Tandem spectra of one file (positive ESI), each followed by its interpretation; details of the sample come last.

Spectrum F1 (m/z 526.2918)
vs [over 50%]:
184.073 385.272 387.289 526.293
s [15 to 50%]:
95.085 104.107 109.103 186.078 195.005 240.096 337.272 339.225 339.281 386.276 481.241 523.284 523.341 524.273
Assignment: Ion formula probably C27H45NO7P+. A better scan would help confirm this. RT 7.5 min.

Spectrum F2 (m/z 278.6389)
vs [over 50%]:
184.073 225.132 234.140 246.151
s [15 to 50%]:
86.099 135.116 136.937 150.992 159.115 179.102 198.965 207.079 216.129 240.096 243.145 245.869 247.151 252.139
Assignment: No formula scored well. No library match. RT 6.9 min.

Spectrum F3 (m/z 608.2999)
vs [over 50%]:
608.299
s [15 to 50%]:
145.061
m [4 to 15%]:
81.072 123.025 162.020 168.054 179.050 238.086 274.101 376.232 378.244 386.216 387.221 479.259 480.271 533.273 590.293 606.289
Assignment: [M+H-H2O]+ of C30H47N3O9S; a weak lead is LTC4, CCCCCC=CCC=CC=CC=CC(SCC(NC(=O)CCC(N)C(=O)O)C(=O)NCC(=O)O)C(O)CCCC(=O)O or something close to it. (p = 0.56). RT 6.6 min.
Peaks: 145.061 C5H9N2O3+; 168.054 C7H8N2O3+•; 274.101 C14H16N3OS+; 376.232 C22H34NO2S+; 386.216 C23H32NO2S+; 479.259 C25H39N2O5S+; 533.273 C28H41N2O6S+; 590.293 C30H44N3O7S+; 608.299 precursor
Candidates for C30H47N3O9S [M+H-H2O]+, with the chance of each: LTC4, CCCCCC=CCC=CC=CC=CC(SCC(NC(=O)CCC(N)C(=O)O)C(=O)NCC(=O)O)C(O)CCCC(=O)O 0.10; not listed 0.90

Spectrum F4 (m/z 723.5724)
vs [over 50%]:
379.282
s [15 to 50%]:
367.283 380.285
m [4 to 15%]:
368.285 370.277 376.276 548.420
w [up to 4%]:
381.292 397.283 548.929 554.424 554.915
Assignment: Ranked ion formulas (unconfirmed): C38H79N2O10+ (76% of fragment height). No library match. RT 10.0 min.

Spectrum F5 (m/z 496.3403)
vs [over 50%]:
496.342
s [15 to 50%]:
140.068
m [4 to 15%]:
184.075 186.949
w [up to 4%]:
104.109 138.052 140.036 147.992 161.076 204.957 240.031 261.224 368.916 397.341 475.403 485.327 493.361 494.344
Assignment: Ion formula probably C24H51NO7P+. RT 10.5 min.

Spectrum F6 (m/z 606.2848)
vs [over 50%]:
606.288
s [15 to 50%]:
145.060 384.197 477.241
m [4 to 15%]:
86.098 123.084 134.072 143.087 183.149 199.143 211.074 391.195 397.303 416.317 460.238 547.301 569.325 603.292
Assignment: Precursor loses C5H7NO3 to 477.241. Small ions: 143.087 C11H11+. No formula scored well. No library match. RT 6.3 min.

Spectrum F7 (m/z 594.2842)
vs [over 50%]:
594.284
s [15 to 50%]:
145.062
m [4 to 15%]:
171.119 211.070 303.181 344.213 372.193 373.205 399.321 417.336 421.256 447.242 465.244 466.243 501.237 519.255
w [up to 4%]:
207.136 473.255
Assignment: Precursor loses C2H5NO2 to 519.255, C5H7NO3 to 465.244. No formula scored well. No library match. RT 6.5 min.

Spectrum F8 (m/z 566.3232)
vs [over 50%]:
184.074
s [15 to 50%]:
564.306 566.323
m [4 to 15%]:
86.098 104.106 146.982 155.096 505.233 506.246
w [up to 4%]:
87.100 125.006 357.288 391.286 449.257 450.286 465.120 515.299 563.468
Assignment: Ranked ion formulas (unconfirmed): C32H44N3O6+ (55% of fragment height); C28H50NNaO7P+ (60% of fragment height). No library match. RT 7.0 min.

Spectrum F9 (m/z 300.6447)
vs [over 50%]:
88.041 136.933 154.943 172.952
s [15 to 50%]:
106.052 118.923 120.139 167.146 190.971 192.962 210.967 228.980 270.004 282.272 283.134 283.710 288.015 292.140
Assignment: Reads as inorganic or metal-containing ion. A better scan would help confirm this. (p = 0.78). RT 8.4 min.

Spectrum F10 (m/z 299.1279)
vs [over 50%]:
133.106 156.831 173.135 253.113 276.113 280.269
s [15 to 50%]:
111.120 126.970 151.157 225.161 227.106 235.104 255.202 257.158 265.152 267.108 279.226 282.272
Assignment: No formula scored well. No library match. RT 6.7 min.

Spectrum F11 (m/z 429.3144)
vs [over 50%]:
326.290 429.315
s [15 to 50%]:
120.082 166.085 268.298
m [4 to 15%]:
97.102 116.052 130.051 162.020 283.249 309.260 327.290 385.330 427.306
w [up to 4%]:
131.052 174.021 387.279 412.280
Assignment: Small ions: 130.051 C5H8NO3+, 120.082 C8H10N+, 97.102 C7H13+. Often a marker: 120.082 (phenylalanine immonium); isomers are possible. No formula scored well. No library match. RT 10.7 min.

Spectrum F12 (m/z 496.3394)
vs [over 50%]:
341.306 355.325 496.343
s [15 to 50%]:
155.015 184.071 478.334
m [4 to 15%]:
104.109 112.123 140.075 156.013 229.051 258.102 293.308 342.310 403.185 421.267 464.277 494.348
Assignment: Ion formula probably C24H51NO7P+. RT 9.0 min.

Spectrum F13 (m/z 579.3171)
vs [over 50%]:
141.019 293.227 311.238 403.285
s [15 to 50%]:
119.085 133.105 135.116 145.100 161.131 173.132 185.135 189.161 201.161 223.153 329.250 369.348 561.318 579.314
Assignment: Ion formula probably C31H47O10+. RT 7.9 min.

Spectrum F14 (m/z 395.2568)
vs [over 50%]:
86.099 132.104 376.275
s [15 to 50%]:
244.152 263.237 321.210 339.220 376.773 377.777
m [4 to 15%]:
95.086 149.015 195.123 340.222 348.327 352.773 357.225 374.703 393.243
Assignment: Small ions: 95.086 C7H11+. No formula scored well. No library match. RT 9.9 min.

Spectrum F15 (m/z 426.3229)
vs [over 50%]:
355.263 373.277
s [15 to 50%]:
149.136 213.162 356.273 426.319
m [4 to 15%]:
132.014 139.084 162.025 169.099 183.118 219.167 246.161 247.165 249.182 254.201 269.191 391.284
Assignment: [M+NH4]+ of C24H40O5; probably cholic acid, CC(CCC(=O)O)C1CCC2C3C(O)CC4CC(O)CCC4(C)C3CC(O)C12C or a near isomer. Class: Steroids and steroid derivatives. (p = 0.83). RT 6.0 min.
Peaks: 183.118 C14H15+; 355.263 C24H35O2+; 356.273 C24H36O2+•; 373.277 C24H37O3+; 391.284 C24H39O4+; 426.319 precursor
Candidates for C24H40O5 [M+NH4]+, with the chance of each: cholic acid, CC(CCC(=O)O)C1CCC2C3C(O)CC4CC(O)CCC4(C)C3CC(O)C12C 0.36; 1,3,12-Trihydroxycholan-24-oic acid, CC(CCC(=O)O)C1CCC2C3CCC4CC(O)CC(O)C4(C)C3CC(O)C12C 0.04; not listed 0.60

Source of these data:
Source: Mus musculus
Mass spectrometer: maXis
Preparation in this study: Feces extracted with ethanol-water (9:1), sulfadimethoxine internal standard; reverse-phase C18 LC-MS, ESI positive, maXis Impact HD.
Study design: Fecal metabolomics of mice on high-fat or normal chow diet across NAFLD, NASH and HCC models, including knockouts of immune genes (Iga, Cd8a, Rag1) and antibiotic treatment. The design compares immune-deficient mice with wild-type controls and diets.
Sample metadata: genotype: Cd8a knockout; material: feces; method: reverse phase C18, ESI positive, maXis Impact HD; time: 11 months; extract: ethanol-water (9:1); antibiotics: none; treatment: high-fat diet; health: SI, NASH, obese, CD8KO; strain: C57Bl/6
Dataset: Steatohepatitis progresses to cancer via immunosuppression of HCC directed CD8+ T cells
